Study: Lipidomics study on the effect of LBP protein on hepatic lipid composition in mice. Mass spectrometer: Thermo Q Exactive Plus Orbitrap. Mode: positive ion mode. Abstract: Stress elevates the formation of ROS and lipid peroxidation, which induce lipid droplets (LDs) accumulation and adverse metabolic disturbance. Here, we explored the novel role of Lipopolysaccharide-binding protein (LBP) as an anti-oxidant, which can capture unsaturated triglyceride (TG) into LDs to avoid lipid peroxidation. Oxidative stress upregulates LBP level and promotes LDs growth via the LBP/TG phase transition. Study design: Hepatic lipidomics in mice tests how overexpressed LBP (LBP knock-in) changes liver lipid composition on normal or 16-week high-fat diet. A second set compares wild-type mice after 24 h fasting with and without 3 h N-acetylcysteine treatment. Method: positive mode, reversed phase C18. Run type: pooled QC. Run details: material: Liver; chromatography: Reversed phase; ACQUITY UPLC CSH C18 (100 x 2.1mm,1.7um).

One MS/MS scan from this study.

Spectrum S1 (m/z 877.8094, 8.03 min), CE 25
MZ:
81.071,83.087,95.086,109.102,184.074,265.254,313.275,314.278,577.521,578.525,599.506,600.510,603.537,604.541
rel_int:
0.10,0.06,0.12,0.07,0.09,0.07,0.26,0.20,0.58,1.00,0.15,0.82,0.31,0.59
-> The ion is C55H106NO6+. What was isolated is the M+1 isotope of that ion. The spectrum may be mixed.
